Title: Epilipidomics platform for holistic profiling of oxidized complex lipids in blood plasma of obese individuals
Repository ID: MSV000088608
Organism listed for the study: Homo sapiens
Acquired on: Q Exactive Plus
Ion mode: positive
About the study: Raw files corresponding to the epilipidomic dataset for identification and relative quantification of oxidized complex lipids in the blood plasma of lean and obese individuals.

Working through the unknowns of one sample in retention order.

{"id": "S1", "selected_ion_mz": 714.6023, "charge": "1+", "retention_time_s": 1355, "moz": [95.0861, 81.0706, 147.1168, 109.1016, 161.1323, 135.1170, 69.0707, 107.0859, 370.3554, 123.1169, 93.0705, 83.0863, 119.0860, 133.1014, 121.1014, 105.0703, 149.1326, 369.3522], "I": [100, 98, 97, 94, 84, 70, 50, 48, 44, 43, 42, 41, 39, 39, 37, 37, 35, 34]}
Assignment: Small ions: 123.1169 C9H15+, 119.0860 C9H11+, 109.1016 C8H13+, 107.0859 C8H11+, 105.0703 C8H9+, 95.0861 C7H11+, 93.0705 C7H9+, 83.0863 C6H11+, 81.0706 C6H9+. No confident formula. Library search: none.

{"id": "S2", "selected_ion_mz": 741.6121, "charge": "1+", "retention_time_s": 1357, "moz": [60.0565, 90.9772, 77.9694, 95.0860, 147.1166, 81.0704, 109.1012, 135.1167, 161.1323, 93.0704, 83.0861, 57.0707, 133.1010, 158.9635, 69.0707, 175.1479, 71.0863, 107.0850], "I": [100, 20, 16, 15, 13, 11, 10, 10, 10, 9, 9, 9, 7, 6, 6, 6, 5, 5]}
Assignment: Small ions: 109.1012 C8H13+, 95.0860 C7H11+, 93.0704 C7H9+, 83.0861 C6H11+, 81.0704 C6H9+. No confident formula. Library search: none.

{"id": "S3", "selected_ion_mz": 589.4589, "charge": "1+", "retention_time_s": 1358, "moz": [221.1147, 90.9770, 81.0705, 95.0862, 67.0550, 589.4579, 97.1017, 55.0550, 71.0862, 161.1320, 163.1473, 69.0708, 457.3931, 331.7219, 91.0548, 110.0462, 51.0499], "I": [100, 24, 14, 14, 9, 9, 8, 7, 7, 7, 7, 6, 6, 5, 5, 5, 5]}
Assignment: Small ions: 97.1017 C7H13+, 95.0862 C7H11+, 91.0548 C7H7+, 81.0705 C6H9+, 71.0862 C5H11+, 67.0550 C5H7+. No confident formula. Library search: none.

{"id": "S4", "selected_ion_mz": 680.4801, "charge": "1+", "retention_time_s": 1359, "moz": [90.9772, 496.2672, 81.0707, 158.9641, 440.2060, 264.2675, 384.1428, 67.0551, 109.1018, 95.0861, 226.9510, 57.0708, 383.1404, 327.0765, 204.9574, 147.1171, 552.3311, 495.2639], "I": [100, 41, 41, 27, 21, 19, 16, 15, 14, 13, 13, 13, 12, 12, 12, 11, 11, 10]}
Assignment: Composition C42H67NO4P+; not identified further. Another ion of the same compound would help confirm this. Much of the strong signal is not assigned to this ion.

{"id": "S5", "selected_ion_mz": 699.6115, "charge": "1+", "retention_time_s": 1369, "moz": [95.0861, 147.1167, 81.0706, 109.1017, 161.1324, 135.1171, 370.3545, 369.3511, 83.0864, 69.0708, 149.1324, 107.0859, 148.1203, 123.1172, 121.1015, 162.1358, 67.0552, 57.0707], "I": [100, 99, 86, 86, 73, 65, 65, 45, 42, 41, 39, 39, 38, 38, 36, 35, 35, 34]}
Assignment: Tentatively the lipid CE 18:2;O2 (C45H76O4, [M+NH4]+). The selected precursor is its M+1 isotope peak.

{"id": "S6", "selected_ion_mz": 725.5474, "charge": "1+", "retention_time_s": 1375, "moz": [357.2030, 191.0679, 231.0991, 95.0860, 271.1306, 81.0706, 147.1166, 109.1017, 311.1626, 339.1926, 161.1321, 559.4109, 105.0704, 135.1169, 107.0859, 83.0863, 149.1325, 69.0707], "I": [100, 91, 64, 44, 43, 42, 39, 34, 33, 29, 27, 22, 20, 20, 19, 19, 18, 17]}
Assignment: Small ions: 109.1017 C8H13+, 107.0859 C8H11+, 105.0704 C8H9+, 95.0860 C7H11+, 83.0863 C6H11+, 81.0706 C6H9+. No confident formula. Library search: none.

{"id": "S7", "selected_ion_mz": 720.5916, "charge": "1+", "retention_time_s": 1378, "moz": [95.0861, 147.1168, 109.1015, 81.0705, 161.1326, 135.1170, 107.0860, 67.0550, 93.0704, 69.0706, 133.1014, 71.0863, 149.1327, 83.0863, 119.0856, 105.0703, 57.0708, 175.1475], "I": [100, 83, 75, 68, 60, 52, 40, 33, 32, 31, 29, 29, 28, 27, 27, 27, 26, 26], "annotation": ["C7H11+", "", "C8H13+", "C6H9+", "", "", "C8H11+", "C5H7+", "C7H9+", "C5H9+", "", "C5H11+", "C11H17+", "C6H11+", "C9H11+", "C8H9+", "C4H9+", ""]}
Assignment: Ion formula probably C47H78NO4+. The call may need more than this one scan.
Candidates for C47H74O4 [M+NH4]+, with the chance of each: CCCCCC(O)C=CC1C(=O)C=CC1CC=CCCCC(=O)OC1CCC2(C)C(=CCC3C2CCC2(C)C(C(C)CCCC(C)C)CCC32)C1: 0.34; something else: 0.66

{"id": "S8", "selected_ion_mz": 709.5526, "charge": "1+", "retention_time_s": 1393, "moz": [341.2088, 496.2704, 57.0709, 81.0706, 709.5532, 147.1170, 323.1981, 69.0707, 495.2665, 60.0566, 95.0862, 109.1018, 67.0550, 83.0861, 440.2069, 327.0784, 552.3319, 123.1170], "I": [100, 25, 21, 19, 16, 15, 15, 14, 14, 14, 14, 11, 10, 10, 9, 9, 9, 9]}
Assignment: Small ions: 123.1170 C9H15+, 109.1018 C8H13+, 95.0862 C7H11+, 83.0861 C6H11+, 81.0706 C6H9+. No confident formula. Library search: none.

{"id": "S9", "selected_ion_mz": 696.5918, "charge": "1+", "retention_time_s": 1396, "moz": [109.1016, 81.0706, 95.0861, 147.1168, 161.1326, 135.1170, 107.0859, 90.9771, 370.3555, 83.0863, 93.0704, 133.1012, 67.0551, 69.0706, 149.1325, 121.1014, 105.0703, 369.3517], "I": [100, 98, 94, 91, 87, 65, 45, 45, 44, 43, 43, 40, 40, 40, 40, 37, 37, 37], "annotation": ["C8H13+", "C6H9+", "C7H11+", "", "", "", "C8H11+", "", "", "C6H11+", "C7H9+", "", "C5H7+", "C5H9+", "C11H17+", "", "C8H9+", ""]}
Assignment: Ion C45H78NO4+, likely [M+NH4]+ of C45H74O4; structure open. Class: Steroids and steroid derivatives.

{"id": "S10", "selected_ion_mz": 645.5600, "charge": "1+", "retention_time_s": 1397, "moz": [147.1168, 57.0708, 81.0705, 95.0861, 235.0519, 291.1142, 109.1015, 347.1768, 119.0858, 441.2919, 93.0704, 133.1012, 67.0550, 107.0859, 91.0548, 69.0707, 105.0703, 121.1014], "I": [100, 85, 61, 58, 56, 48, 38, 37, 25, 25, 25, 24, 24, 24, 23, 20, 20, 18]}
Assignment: Small ions: 119.0858 C9H11+, 109.1015 C8H13+, 107.0859 C8H11+, 105.0703 C8H9+, 95.0861 C7H11+, 93.0704 C7H9+, 91.0548 C7H7+, 81.0705 C6H9+. Often a marker: 91.0548 (benzyl or tropylium); isomers are possible. No confident formula. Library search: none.

{"id": "S11", "selected_ion_mz": 722.6071, "charge": "1+", "retention_time_s": 1401, "moz": [147.1168, 95.0861, 81.0706, 109.1015, 161.1325, 135.1169, 93.0705, 107.0859, 69.0707, 105.0703, 67.0550, 133.1013, 119.0858, 121.1014, 370.3548, 83.0862, 175.1482, 149.1326], "I": [100, 98, 86, 83, 73, 65, 43, 42, 42, 39, 38, 38, 38, 36, 34, 33, 33, 33], "annotation": ["", "C7H11+", "C6H9+", "C8H13+", "", "", "C7H9+", "C8H11+", "C5H9+", "C8H9+", "C5H7+", "", "C9H11+", "", "", "C6H11+", "C13H19+", "C11H17+"]}
Assignment: Probably CE 20:4;O2, C47H76O4, as [M+NH4]+. A better scan would help confirm this.

{"id": "S12", "selected_ion_mz": 727.5628, "charge": "1+", "retention_time_s": 1402, "moz": [359.2191, 191.0678, 231.0994, 271.1302, 147.1169, 95.0860, 81.0705, 109.1015, 341.2085, 161.1327, 135.1169, 639.4727, 219.0991, 105.0703, 149.1322, 107.0858, 83.0862, 559.4131], "I": [100, 85, 67, 59, 53, 50, 39, 37, 34, 33, 32, 26, 24, 23, 23, 21, 20, 20], "annotation": ["", "C9H12NaO3+", "C12H16NaO3+", "", "", "C7H11+", "C6H9+", "C8H13+", "", "", "", "", "C11H16NaO3+", "C8H9+", "C11H17+", "C8H11+", "C6H11+", "C36H56NaO3+"]}
Assignment: Ion formula probably C47H76NaO4+.

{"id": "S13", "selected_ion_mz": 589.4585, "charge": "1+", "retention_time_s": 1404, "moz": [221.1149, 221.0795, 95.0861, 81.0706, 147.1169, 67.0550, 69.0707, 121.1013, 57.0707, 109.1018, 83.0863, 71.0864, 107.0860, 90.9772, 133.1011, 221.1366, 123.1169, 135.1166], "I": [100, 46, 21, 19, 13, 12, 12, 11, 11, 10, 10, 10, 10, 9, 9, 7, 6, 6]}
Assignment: Small ions: 123.1169 C9H15+, 109.1018 C8H13+, 107.0860 C8H11+, 95.0861 C7H11+, 83.0863 C6H11+, 81.0706 C6H9+. No confident formula. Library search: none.

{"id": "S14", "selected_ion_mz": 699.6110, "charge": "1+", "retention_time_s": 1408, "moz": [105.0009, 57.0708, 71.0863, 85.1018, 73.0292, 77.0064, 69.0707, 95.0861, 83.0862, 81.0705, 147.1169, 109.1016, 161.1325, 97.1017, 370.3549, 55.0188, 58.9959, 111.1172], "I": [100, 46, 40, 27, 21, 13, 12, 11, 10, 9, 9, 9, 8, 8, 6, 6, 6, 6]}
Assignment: Ion formula probably C45H80NO4+. The selected precursor is its M+1 isotope peak.

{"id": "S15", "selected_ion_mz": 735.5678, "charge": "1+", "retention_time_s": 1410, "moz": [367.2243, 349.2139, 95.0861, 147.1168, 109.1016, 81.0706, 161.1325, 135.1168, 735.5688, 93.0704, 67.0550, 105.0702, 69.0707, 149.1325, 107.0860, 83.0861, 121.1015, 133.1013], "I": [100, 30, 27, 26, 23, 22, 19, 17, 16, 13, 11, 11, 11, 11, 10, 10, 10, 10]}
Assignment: Small ions: 109.1016 C8H13+, 107.0860 C8H11+, 105.0702 C8H9+, 95.0861 C7H11+, 93.0704 C7H9+, 83.0861 C6H11+, 81.0706 C6H9+. No confident formula. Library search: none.

{"id": "S16", "selected_ion_mz": 647.5757, "charge": "1+", "retention_time_s": 1411, "moz": [95.0861, 81.0706, 109.1016, 147.1168, 67.0551, 107.0860, 57.0708, 93.0705, 264.2685, 69.0706, 119.0858, 133.1013, 83.0862, 121.1014, 123.1172, 135.1170, 105.0704, 145.1010], "I": [100, 100, 50, 45, 44, 43, 35, 35, 33, 29, 29, 29, 28, 27, 27, 27, 25, 25], "annotation": ["C7H11+", "C6H9+", "C8H13+", "", "C5H7+", "C8H11+", "C4H9+", "C7H9+", "", "C5H9+", "C9H11+", "", "C6H11+", "", "C9H15+", "", "C8H9+", "C11H13+"]}
Assignment: Tentatively the lipid CE 18:3 (C45H74O2, [M+H]+).

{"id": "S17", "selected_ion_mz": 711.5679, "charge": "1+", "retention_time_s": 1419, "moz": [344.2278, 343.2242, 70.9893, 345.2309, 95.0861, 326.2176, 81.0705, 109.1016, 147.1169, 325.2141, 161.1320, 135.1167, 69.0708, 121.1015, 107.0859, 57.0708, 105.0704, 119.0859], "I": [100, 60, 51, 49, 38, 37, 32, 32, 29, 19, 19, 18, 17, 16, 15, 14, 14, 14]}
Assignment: Small ions: 119.0859 C9H11+, 109.1016 C8H13+, 107.0859 C8H11+, 105.0704 C8H9+, 95.0861 C7H11+, 81.0705 C6H9+. No confident formula. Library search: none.

{"id": "S18", "selected_ion_mz": 726.6388, "charge": "1+", "retention_time_s": 1421, "moz": [147.1169, 81.0705, 95.0861, 109.1015, 161.1325, 135.1168, 93.0705, 107.0859, 121.1014, 133.1013, 83.0862, 119.0859, 149.1325, 105.0704, 67.0552, 123.1171, 175.1475, 148.1201], "I": [100, 87, 80, 76, 70, 48, 42, 42, 41, 40, 39, 38, 32, 32, 30, 28, 28, 28], "annotation": ["", "C6H9+", "C7H11+", "C8H13+", "", "", "C7H9+", "C8H11+", "", "", "C6H11+", "C9H11+", "C11H17+", "C8H9+", "C5H7+", "C9H15+", "", ""]}
Assignment: Ion formula probably C47H84NO4+.
Candidates for C47H80O4 [M+NH4]+, with the chance of each: CCCCCCCCCCCCCC=CCC(CC(=O)O)C(=O)OC1CCC2(C)C(C=CC3C2CCC2(C)C(C(C)CCCC(C)C)CCC32)C1: 0.15; something else: 0.85

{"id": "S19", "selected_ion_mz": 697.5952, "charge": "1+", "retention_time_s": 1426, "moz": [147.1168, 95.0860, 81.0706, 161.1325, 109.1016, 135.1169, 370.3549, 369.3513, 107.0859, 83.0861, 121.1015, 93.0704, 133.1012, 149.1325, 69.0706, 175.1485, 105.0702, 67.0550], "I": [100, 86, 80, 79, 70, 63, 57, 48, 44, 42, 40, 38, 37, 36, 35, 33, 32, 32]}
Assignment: Small ions: 109.1016 C8H13+, 107.0859 C8H11+, 105.0702 C8H9+, 95.0860 C7H11+, 93.0704 C7H9+, 83.0861 C6H11+, 81.0706 C6H9+, 69.0706 C5H9+. No confident formula. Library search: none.

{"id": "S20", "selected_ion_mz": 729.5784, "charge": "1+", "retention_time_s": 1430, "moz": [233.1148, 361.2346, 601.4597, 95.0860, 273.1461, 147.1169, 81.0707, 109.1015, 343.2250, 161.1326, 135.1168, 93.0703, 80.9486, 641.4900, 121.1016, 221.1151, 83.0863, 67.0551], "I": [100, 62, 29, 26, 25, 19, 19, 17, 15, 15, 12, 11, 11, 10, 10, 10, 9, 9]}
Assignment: Small ions: 109.1015 C8H13+, 95.0860 C7H11+, 93.0703 C7H9+, 83.0863 C6H11+, 81.0707 C6H9+. No confident formula. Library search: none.

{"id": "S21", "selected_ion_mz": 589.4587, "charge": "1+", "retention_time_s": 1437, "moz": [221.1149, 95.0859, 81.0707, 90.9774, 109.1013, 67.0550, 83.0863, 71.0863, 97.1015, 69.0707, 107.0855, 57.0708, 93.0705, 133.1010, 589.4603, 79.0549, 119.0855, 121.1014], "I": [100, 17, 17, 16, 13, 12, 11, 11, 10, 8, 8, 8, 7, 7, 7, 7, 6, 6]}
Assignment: Small ions: 109.1013 C8H13+, 107.0855 C8H11+, 97.1015 C7H13+, 95.0859 C7H11+, 93.0705 C7H9+, 83.0863 C6H11+, 79.0549 C6H7+, 67.0550 C5H7+. No confident formula. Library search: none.

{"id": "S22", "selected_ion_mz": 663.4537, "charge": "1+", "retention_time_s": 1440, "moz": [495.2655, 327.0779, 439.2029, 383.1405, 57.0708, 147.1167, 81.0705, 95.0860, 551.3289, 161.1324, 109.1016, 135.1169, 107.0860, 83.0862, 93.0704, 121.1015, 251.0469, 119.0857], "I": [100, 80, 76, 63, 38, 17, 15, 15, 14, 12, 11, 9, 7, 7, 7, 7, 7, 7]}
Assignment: Composition C42H64O4P+; not identified further.

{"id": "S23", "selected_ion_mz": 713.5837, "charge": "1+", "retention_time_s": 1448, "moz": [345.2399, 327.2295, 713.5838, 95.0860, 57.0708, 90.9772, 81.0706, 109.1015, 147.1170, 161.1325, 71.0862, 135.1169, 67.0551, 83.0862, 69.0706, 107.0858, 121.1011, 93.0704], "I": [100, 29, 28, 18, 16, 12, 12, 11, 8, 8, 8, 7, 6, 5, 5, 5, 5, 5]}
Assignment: Ion C47H78NaO3+, likely [M+Na]+ of C47H78O3; structure open.

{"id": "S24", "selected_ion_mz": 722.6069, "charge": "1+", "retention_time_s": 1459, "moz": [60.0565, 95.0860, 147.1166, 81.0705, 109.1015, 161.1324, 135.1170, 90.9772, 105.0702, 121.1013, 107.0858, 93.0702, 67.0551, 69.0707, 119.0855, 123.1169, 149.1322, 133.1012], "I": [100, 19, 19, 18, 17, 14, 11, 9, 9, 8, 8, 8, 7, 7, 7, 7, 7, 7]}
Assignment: Small ions: 123.1169 C9H15+, 119.0855 C9H11+, 109.1015 C8H13+, 107.0858 C8H11+, 105.0702 C8H9+, 95.0860 C7H11+, 93.0702 C7H9+, 81.0705 C6H9+. No confident formula. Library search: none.

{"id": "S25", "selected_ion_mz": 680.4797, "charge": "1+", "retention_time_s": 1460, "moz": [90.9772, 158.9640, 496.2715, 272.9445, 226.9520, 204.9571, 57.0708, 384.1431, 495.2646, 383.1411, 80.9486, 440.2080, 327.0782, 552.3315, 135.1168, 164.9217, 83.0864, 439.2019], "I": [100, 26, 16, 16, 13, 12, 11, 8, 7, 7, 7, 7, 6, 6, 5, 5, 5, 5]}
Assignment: Ion formula probably C42H67NO4P+. The call may need more than this one scan. Much of the strong signal is not assigned to this ion.
